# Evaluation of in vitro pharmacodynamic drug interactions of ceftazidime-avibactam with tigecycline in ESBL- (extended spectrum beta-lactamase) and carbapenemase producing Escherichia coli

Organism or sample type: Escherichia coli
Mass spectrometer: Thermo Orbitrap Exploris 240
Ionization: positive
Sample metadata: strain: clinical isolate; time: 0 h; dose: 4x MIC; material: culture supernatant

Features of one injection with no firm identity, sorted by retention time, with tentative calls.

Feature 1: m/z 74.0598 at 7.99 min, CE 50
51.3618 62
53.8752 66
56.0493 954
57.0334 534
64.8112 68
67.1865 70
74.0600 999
Ion C3H8NO+, likely [M+H]+ of C3H7NO; structure open. Confidence 0.89.
Assigned peaks: 74.0600 = C3H8NO+ (precursor) | 57.0334 = C3H5O+ loss of NH3 | 56.0493 = C3H6N+ loss of H2O
Possible structures for C3H7NO [M+H]+ (probability): Aminoacetone, CC(=O)CN: 0.39 | Propanamide, CCC(N)=O: 0.09 | 2-aminoprop-2-en-1-ol, C=C(N)CO: 0.03 | other: 0.49

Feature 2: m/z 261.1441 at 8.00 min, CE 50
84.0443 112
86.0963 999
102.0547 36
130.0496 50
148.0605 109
Likely Leu-Glu, CC(C)CC(N)C(=O)NC(CCC(=O)O)C(=O)O or a close isomer (C11H20N2O5, [M+H]+). Class: Carboxylic acids and derivatives. Confidence 0.88.
Assigned peaks: 148.0605 = C5H10NO4+ | 130.0496 = C5H8NO3+ | 86.0963 = C5H12N+ | 84.0443 = C4H6NO+
Possible structures for C11H20N2O5 [M+H]+ (probability): Leu-Glu, CC(C)CC(N)C(=O)NC(CCC(=O)O)C(=O)O: 0.88 | other: 0.12

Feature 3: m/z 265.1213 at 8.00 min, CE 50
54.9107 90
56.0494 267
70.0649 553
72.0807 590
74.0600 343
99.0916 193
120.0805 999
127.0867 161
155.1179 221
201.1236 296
Ion C10H21N2O4S+, likely [M+H]+ of C10H20N2O4S; structure open. Confidence 0.89.
Assigned peaks: 201.1236 = C9H17N2O3+ loss of CH4OS | 155.1179 = C8H15N2O+ | 127.0867 = C6H11N2O+ | 120.0805 = C8H10N+ | 99.0916 = C5H11N2+ | 74.0600 = C3H8NO+ | 72.0807 = C4H10N+ | 70.0649 = C4H8N+ | 56.0494 = C3H6N+
Possible structures for C10H20N2O4S [M+H]+ (probability): CC(C)C(NC(=O)C(N)CCS(C)=O)C(=O)O (in silico): 0.15 | CC(C)C(N)C(=O)NC(CC[S+](C)[O-])C(=O)O: 0.09 | other: 0.76

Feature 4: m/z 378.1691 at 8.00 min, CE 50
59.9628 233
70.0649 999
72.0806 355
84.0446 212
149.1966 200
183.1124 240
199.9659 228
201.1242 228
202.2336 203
[M+H]+ of C15H27N3O6S; a weak lead is Glu-Val-Met, CSCCC(NC(=O)C(NC(=O)C(N)CCC(=O)O)C(C)C)C(=O)O or something close to it. A better scan would help confirm this. Confidence 0.58.
Assigned peaks: 183.1124 = C9H15N2O2+ | 84.0446 = C4H6NO+ | 72.0806 = C4H10N+ | 70.0649 = C4H8N+
Possible structures for C15H27N3O6S [M+H]+ (probability): Glu-Val-Met, CSCCC(NC(=O)C(NC(=O)C(N)CCC(=O)O)C(C)C)C(=O)O: 0.58 | other: 0.42

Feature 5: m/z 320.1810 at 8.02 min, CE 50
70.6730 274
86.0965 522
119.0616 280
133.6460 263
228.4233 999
Composition C13H26N3O6+; not identified further. A better scan would help confirm this. Much of the strong signal is not assigned to this ion.

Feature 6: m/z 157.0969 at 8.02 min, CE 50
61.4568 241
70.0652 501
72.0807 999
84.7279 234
Ion C7H13N2O2+, likely [M+H]+ of C7H12N2O2; structure open. Confidence 0.87.
Assigned peaks: 72.0807 = C4H10N+ loss of C3H3NO2 | 70.0652 = C4H8N+ loss of C3H5NO2

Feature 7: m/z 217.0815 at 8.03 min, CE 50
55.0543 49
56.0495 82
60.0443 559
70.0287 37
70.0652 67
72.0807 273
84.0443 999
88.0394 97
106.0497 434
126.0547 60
[M+H]+ of C8H12N2O5; a weak lead is O=C1CCC(C(=O)NC(CO)C(=O)O)N1 or something close to it. Confidence 0.51.
Assigned peaks: 126.0547 = C6H8NO2+ loss of C2H5NO3 | 106.0497 = C3H8NO3+ | 88.0394 = C3H6NO2+ | 84.0443 = C4H6NO+ | 72.0807 = C4H10N+ | 70.0652 = C4H8N+ | 60.0443 = C2H6NO+ | 56.0495 = C3H6N+ | 55.0543 = C4H7+
Possible structures (probability): O=C1CCC(C(=O)NC(CO)C(=O)O)N1 as [M+H]+: 0.35 | H-glu-ser-oh, NC(CCC(=O)O)C(=O)NC(CO)C(=O)O as [M+H-H2O]+: 0.09 | other: 0.56

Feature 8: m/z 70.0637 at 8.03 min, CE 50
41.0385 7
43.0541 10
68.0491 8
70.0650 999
Best ion formula, uncertain: C4H8N+. Confidence 0.88.
Assigned peaks: 70.0650 = C4H8N+ (precursor) | 43.0541 = C3H7+ loss of HCN | 41.0385 = C3H5+ loss of CH3N

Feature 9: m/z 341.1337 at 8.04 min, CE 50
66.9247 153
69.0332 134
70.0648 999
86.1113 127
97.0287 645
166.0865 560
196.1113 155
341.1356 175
Ion C15H21N2O7+, likely [M+H]+ of C15H20N2O7; structure open. Confidence 0.76.
Assigned peaks: 341.1356 = C15H21N2O7+ (precursor) | 196.1113 = C14H14N+ | 166.0865 = C9H12NO2+ | 97.0287 = C5H5O2+ | 70.0648 = C4H8N+ | 69.0332 = C4H5O+

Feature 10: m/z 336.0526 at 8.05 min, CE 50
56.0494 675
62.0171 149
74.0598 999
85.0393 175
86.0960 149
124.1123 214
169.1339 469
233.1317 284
Low-mass fragments fit 124.1123 C8H14N+, 86.0960 C5H12N+, 85.0393 C3H5N2O+, 74.0598 C3H8NO+, 56.0494 C3H6N+. No formula scored well. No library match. The spectrum may be mixed.

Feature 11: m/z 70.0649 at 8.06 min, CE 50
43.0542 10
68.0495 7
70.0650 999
Composition C4H8N+; not identified further. May be an in-source fragment. Confidence 0.99.
Assigned peaks: 70.0650 = C4H8N+ (precursor) | 43.0542 = C3H7+ loss of HCN

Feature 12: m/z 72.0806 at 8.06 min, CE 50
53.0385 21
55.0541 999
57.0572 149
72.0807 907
Composition C4H10N+; not identified further. Confidence 1.00.
Assigned peaks: 72.0807 = C4H10N+ (precursor) | 55.0541 = C4H7+ loss of NH3

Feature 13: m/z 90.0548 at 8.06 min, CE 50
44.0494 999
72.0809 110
Tentatively Alanine, CC(N)C(=O)O (C3H7NO2, [M+H]+). Class: Carboxylic acids and derivatives. Confidence 0.51.
Assigned peaks: 44.0494 = C2H6N+ loss of CH2O2
Possible structures for C3H7NO2 [M+H]+ (probability): Alanine, CC(N)C(=O)O: 0.51 | Sarcosine, CNCC(=O)O: 0.13 | other: 0.36

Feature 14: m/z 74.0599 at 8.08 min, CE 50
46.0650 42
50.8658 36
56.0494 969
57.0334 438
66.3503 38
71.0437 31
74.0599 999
Ion C3H8NO+, likely [M+H]+ of C3H7NO; structure open. Confidence 0.89.
Assigned peaks: 74.0599 = C3H8NO+ (precursor) | 57.0334 = C3H5O+ loss of NH3 | 56.0494 = C3H6N+ loss of H2O | 46.0650 = C2H8N+ loss of CO
Possible structures for C3H7NO [M+H]+ (probability): Aminoacetone, CC(=O)CN: 0.39 | Propanamide, CCC(N)=O: 0.09 | 2-aminoprop-2-en-1-ol, C=C(N)CO: 0.03 | other: 0.49

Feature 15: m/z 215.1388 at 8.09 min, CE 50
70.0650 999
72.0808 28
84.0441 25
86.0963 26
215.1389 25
Likely H-Pro-Val-OH, CC(C)C(NC(=O)C1CCCN1)C(=O)O or a close isomer (C10H18N2O3, [M+H]+). Class: Carboxylic acids and derivatives. Confidence 0.78.
Assigned peaks: 215.1389 = C10H19N2O3+ (precursor) | 70.0650 = C4H8N+
Possible structures for C10H18N2O3 [M+H]+ (probability): H-Pro-Val-OH, CC(C)C(NC(=O)C1CCCN1)C(=O)O: 0.78 | other: 0.22

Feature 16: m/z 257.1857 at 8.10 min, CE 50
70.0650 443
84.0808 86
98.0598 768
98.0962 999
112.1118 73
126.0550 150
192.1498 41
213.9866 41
Best ion formula, uncertain: C13H25N2O3+. Confidence 0.83. The spectrum may be mixed.
Assigned peaks: 126.0550 = C6H8NO2+ | 112.1118 = C7H14N+ | 98.0962 = C6H12N+ | 98.0598 = C5H8NO+ | 84.0808 = C5H10N+ | 70.0650 = C4H8N+

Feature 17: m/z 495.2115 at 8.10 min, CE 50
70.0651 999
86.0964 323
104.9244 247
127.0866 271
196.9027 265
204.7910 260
Low-mass fragments fit 127.0866 C6H11N2O+, 86.0964 C5H12N+, 70.0651 C4H8N+. Formula candidates: C27H31N2O7+ (58% of fragment height). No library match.

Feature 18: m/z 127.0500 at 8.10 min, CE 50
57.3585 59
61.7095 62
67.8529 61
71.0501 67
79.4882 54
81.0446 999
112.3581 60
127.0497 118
Ion C5H7N2O2+, likely [M+H]+ of C5H6N2O2; structure open. A better scan would help confirm this. Confidence 0.79.
Assigned peaks: 127.0497 = C5H7N2O2+ (precursor) | 81.0446 = C4H5N2+ loss of CH2O2
Possible structures for C5H6N2O2 [M+H]+ (probability): 4-imidazoleacetic acid, O=C(O)Cc1cnc[nH]1: 0.30 | 1-Imidazoleacetic acid, O=C(O)Cn1ccnc1: 0.13 | other: 0.57

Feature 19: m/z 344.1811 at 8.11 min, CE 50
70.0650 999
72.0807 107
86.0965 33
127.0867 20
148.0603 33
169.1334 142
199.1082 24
Likely Pro-Val-Glu, CC(C)C(NC(=O)C1CCCN1)C(=O)NC(CCC(=O)O)C(=O)O or a close isomer (C15H25N3O6, [M+H]+). Confidence 0.73.
Assigned peaks: 169.1334 = C9H17N2O+ | 72.0807 = C4H10N+ | 70.0650 = C4H8N+
Possible structures for C15H25N3O6 [M+H]+ (probability): Pro-Val-Glu, CC(C)C(NC(=O)C1CCCN1)C(=O)NC(CCC(=O)O)C(=O)O: 0.73 | other: 0.27

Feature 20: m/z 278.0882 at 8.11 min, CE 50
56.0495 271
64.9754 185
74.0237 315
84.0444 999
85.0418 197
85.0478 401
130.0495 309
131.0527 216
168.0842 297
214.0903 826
Composition C10H17N2O5S+; not identified further. Class: Carboxylic acids and derivatives. The selected precursor is its M+1 isotope peak. Confidence 0.95.

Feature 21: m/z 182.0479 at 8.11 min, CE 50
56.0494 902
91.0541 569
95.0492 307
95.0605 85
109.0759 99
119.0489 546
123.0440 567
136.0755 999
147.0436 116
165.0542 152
Best ion formula, uncertain: C5H12NO4S+. Much of the strong signal is not assigned to this ion. The spectrum may be mixed.

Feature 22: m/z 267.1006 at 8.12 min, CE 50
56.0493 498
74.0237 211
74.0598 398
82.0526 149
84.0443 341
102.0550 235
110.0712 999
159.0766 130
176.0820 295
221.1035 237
Ion C9H19N2O5S+, likely [M+H]+ of C9H18N2O5S; structure open. Confidence 0.91.
Assigned peaks: 159.0766 = C6H11N2O3+ | 102.0550 = C4H8NO2+ | 84.0443 = C4H6NO+ | 74.0598 = C3H8NO+ | 74.0237 = C2H4NO2+ | 56.0493 = C3H6N+

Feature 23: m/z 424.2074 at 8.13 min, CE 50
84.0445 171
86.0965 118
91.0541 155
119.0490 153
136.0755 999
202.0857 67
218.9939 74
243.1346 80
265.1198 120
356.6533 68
[M+H]+ of C20H29N3O7; a weak lead is Tyr-Ile-Glu, CCC(C)C(NC(=O)C(N)Cc1ccc(O)cc1)C(=O)NC(CCC(=O)O)C(=O)O or something close to it. Confidence 0.52.
Assigned peaks: 243.1346 = C11H19N2O4+ | 202.0857 = C12H12NO2+ | 136.0755 = C8H10NO+ | 119.0490 = C8H7O+ | 91.0541 = C7H7+ | 86.0965 = C5H12N+ | 84.0445 = C4H6NO+
Possible structures for C20H29N3O7 [M+H]+ (probability): Tyr-Leu-Glu, CC(C)CC(NC(=O)C(N)Cc1ccc(O)cc1)C(=O)NC(CCC(=O)O)C(=O)O: 0.30 | Tyr-Ile-Glu, CCC(C)C(NC(=O)C(N)Cc1ccc(O)cc1)C(=O)NC(CCC(=O)O)C(=O)O: 0.05 | Tyr-Glu-Leu, CC(C)CC(NC(=O)C(CCC(=O)O)NC(=O)C(N)Cc1ccc(O)cc1)C(=O)O: 0.03 | other: 0.62

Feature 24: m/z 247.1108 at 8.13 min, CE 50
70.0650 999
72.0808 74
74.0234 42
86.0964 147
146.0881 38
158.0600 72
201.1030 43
Likely Methionylproline, CSCCC(N)C(=O)N1CCCC1C(=O)O or a close isomer (C10H18N2O3S, [M+H]+). Class: Carboxylic acids and derivatives. Confidence 0.71.
Assigned peaks: 86.0964 = C5H12N+ | 74.0234 = C2H4NO2+ | 72.0808 = C4H10N+ | 70.0650 = C4H8N+
Possible structures for C10H18N2O3S [M+H]+ (probability): Methionylproline, CSCCC(N)C(=O)N1CCCC1C(=O)O: 0.71 | Prolyl-Methionine, CSCCC(NC(=O)C1CCCN1)C(=O)O: 0.04 | other: 0.25

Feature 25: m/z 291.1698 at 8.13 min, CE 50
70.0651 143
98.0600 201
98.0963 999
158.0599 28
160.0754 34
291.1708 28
[M+H]+ of C16H22N2O3; a weak lead is ethyl piperidinoacetylaminobenzoate, CCOC(=O)c1ccc(NC(=O)CN2CCCCC2)cc1 or something close to it. Confidence 0.52. The spectrum may be mixed.
Assigned peaks: 291.1708 = C16H23N2O3+ (precursor) | 98.0963 = C6H12N+ | 98.0600 = C5H8NO+ | 70.0651 = C4H8N+
Possible structures for C16H22N2O3 [M+H]+ (probability): ethyl piperidinoacetylaminobenzoate, CCOC(=O)c1ccc(NC(=O)CN2CCCCC2)cc1: 0.38 | CN1CCCCC1C(=O)NC(Cc1ccccc1)C(=O)O: 0.05 | other: 0.57

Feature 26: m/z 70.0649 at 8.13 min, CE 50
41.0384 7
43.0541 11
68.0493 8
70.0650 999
Composition C4H8N+; not identified further. May be an in-source fragment. Confidence 0.99.
Assigned peaks: 70.0650 = C4H8N+ (precursor) | 43.0541 = C3H7+ loss of HCN | 41.0384 = C3H5+ loss of CH3N

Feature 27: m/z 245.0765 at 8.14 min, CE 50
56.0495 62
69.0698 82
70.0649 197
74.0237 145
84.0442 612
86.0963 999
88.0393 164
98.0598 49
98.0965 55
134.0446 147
Ion C9H13N2O6+, likely [M+H]+ of C9H12N2O6; structure open. Confidence 0.77. The spectrum may be mixed.
Assigned peaks: 134.0446 = C4H8NO4+ | 98.0965 = C6H12N+ | 98.0598 = C5H8NO+ | 88.0393 = C3H6NO2+ | 84.0442 = C4H6NO+ | 74.0237 = C2H4NO2+ | 70.0649 = C4H8N+ | 69.0698 = C5H9+ | 56.0495 = C3H6N+
Possible structures for C9H12N2O6 [M+H]+ (probability): PyroGlu-Asp, O=C(O)CC(NC(=O)C1CCC(=O)N1)C(=O)O: 0.34 | other: 0.66

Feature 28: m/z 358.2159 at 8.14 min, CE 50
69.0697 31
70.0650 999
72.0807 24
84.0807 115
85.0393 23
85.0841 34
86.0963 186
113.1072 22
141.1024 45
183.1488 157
Composition C16H29N4O5+; not identified further. The selected precursor is its M+1 isotope peak. Confidence 0.97. The spectrum may be mixed.

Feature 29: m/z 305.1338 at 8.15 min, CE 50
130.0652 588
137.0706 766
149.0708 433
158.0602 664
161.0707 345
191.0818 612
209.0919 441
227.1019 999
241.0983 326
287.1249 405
Likely Deoxyfructosazine, OCC(O)C(O)Cc1cnc(C(O)C(O)C(O)CO)cn1 or a close isomer (C12H20N2O7, [M+H]+). Class: Diazines. Confidence 0.78.
Assigned peaks: 227.1019 = C10H15N2O4+ loss of C2H6O3 | 209.0919 = C10H13N2O3+ loss of C2H8O4 | 191.0818 = C10H11N2O2+ | 161.0707 = C9H9N2O+ | 158.0602 = C10H8NO+ | 149.0708 = C8H9N2O+ | 137.0706 = C7H9N2O+ | 130.0652 = C9H8N+
Possible structures for C12H20N2O7 [M+H]+ (probability): Deoxyfructosazine, OCC(O)C(O)Cc1cnc(C(O)C(O)C(O)CO)cn1: 0.30 | OCC(O)C(O)Cc1cncc(C(O)C(O)C(O)CO)n1: 0.11 | other: 0.59

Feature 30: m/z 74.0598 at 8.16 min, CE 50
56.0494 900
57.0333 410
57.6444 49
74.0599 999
Ion C3H8NO+, likely [M+H]+ of C3H7NO; structure open. Confidence 0.89.
Assigned peaks: 74.0599 = C3H8NO+ (precursor) | 57.0333 = C3H5O+ loss of NH3 | 56.0494 = C3H6N+ loss of H2O
Possible structures for C3H7NO [M+H]+ (probability): Aminoacetone, CC(=O)CN: 0.39 | Propanamide, CCC(N)=O: 0.09 | 2-aminoprop-2-en-1-ol, C=C(N)CO: 0.03 | other: 0.49
